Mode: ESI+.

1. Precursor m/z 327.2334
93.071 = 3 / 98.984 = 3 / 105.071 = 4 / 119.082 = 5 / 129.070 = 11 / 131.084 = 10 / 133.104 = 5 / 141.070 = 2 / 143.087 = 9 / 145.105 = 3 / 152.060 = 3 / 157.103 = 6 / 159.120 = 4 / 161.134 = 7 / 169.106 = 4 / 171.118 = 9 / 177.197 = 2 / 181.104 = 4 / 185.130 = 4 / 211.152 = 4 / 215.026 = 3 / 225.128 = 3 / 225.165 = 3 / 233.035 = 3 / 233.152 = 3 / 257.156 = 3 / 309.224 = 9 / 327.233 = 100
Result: Tentative composition C22H31O2+. A better scan would help confirm this. tR 551 s.

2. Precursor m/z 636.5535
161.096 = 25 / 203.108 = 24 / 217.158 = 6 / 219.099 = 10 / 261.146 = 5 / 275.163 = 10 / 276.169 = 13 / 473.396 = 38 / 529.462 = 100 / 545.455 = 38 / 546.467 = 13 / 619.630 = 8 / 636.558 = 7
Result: Tentative composition C39H74NO5+. Some main peaks are unassigned, so the spectrum may be mixed. tR 541 s.

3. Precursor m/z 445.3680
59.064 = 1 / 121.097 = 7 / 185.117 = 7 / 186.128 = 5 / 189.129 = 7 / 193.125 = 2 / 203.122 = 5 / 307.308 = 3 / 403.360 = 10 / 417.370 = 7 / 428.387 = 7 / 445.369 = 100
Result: Tentative composition C29H49O3+. The call may need more than this one scan. tR 508 s.

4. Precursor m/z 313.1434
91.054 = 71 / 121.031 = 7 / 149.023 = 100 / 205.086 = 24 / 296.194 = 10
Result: [M+H]+ of C19H20O4; probably Benzyl butyl phthalate, CCCCOC(=O)c1ccccc1C(=O)OCc1ccccc1 or a near isomer. Likely class: Benzene and substituted derivatives. tR 579 s.
Ranked candidates for C19H20O4 [M+H]+: Benzyl butyl phthalate, CCCCOC(=O)c1ccccc1C(=O)OCc1ccccc1, p=45% | none of these, p=55%
Assigned peaks: m/z 91.054 C7H7+ | m/z 149.023 C8H5O3+ | m/z 205.086 C12H13O3+

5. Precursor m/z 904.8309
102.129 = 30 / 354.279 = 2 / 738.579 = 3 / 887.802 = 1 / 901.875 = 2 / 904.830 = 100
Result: Tentative composition C57H110NO6+. A better scan would help confirm this. tR 611 s.
Assigned peaks: m/z 354.279 C24H36NO+ | m/z 904.830 C57H110NO6+ precursor

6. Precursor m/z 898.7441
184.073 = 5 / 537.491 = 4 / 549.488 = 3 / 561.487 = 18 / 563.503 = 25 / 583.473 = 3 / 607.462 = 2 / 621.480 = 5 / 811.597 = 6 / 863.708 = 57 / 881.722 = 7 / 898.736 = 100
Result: Neutral losses: NH3 to 881.722, H2O + NH3 to 863.708. tR 542 s.

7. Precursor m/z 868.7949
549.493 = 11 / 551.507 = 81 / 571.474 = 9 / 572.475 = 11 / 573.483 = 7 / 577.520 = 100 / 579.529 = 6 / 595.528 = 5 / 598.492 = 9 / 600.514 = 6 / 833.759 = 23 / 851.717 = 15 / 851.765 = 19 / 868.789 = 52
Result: Tentative composition C53H106NO7+. tR 576 s.

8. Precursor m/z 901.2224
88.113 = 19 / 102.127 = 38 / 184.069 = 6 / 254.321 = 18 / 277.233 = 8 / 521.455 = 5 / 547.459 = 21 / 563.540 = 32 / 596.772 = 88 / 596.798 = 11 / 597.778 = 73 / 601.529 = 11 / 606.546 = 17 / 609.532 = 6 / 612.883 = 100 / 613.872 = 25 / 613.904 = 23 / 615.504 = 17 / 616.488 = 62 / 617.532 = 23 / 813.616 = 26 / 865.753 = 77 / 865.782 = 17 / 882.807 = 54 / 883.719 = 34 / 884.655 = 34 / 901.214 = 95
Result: Low-mass fragments fit 102.127 C6H16N+, 88.113 C5H14N+. tR 588 s.

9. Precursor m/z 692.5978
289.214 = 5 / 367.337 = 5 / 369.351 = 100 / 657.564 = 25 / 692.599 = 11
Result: Tentatively the lipid CE 19:4;O (C46H74O3, [M+NH4]+). tR 546 s.
Assigned peaks: m/z 367.337 C27H43+ | m/z 369.351 C27H45+ | m/z 657.564 C46H73O2+ loss of H2O + NH3 | m/z 692.599 C46H78NO3+ precursor

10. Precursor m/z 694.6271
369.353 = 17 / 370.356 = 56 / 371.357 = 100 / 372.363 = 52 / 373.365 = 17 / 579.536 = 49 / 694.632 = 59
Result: Candidate ion formulas, none certain: C45H80N3O2+ 0.13. tR 638 s.

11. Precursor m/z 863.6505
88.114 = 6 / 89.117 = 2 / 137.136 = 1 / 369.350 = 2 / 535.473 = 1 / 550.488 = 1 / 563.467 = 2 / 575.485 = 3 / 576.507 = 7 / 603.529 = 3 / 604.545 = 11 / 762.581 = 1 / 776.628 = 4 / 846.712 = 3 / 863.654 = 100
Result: Ion formula C53H92KO6+; adduct and structure open. Another ion of the same compound would help confirm this. tR 590 s.

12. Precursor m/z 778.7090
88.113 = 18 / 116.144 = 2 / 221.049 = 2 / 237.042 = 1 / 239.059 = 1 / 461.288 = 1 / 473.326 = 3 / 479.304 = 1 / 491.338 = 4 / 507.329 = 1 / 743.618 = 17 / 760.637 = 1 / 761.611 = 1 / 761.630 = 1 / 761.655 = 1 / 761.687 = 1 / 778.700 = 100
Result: Low-mass fragments fit 116.144 C7H18N+, 88.113 C5H14N+. tR 567 s.

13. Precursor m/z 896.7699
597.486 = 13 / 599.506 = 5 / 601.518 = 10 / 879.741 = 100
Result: Tentative composition C57H102NO6+. tR 549 s.
Assigned peaks: m/z 597.486 C39H65O4+ | m/z 599.506 C39H67O4+ | m/z 601.518 C39H69O4+ | m/z 879.741 C57H99O6+ loss of NH3

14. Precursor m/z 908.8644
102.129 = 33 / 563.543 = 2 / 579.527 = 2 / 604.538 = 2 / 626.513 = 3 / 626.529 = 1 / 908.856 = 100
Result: Tentative composition C57H114NO6+. tR 636 s.
Assigned peaks: m/z 563.543 C37H71O3+ | m/z 908.856 C57H114NO6+ precursor

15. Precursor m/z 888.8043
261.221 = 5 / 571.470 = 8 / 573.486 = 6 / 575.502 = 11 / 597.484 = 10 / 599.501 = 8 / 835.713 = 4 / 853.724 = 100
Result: Tentative composition C56H106NO6+. Some main peaks are unassigned, so the spectrum may be mixed. tR 540 s.

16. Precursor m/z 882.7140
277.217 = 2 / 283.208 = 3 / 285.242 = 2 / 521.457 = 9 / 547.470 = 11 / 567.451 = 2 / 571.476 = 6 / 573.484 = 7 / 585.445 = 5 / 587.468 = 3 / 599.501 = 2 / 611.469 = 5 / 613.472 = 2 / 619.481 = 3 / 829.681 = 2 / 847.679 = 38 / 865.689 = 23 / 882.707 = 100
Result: Neutral losses: NH3 to 865.689, H2O + NH3 to 847.679. tR 521 s.

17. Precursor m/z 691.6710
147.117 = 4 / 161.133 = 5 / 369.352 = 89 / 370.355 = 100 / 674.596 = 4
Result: Candidate ion formulas, none certain: C44H87N2O3+ 0.40. tR 638 s.

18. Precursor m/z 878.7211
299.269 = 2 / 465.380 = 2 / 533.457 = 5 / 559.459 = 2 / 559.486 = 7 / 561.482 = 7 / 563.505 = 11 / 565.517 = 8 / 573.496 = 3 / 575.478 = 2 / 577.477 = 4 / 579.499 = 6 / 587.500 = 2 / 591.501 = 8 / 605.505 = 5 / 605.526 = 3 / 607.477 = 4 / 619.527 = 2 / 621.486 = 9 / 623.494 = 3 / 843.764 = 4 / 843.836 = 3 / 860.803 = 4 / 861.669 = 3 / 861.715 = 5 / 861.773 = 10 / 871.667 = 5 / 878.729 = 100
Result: Tentative composition C56H96NO6+. Likely class: Glycerolipids. tR 585 s.
Assigned peaks: m/z 465.380 C28H51NO4+• | m/z 533.457 C34H61O4+ | m/z 559.459 C35H61NO4+• | m/z 559.486 C40H63O+ | m/z 563.505 C36H67O4+ | m/z 565.517 C36H69O4+ | m/z 579.499 C36H67O5+ | m/z 605.505 C37H67NO5+• | m/z 621.486 C41H65O4+ | m/z 623.494 C40H65NO4+• | m/z 878.729 C56H96NO6+ precursor

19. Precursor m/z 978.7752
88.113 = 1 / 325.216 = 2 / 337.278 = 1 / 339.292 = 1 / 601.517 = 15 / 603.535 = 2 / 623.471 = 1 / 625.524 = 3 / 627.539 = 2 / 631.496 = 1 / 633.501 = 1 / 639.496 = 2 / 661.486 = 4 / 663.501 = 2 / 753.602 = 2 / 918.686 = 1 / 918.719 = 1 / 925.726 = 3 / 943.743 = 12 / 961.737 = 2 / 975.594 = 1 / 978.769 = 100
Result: Neutral losses: H2O + NH3 to 943.743. Low-mass fragments fit 88.113 C5H14N+. tR 522 s.

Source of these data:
Organism or sample type: Rattus norvegicus
Method: reversed phase LC-QTOF
Feeding state: Fed
Material: plasma
Treatment: ad libitum feeding
Time: 52 weeks of diet
Genotype: high capacity runner
Study: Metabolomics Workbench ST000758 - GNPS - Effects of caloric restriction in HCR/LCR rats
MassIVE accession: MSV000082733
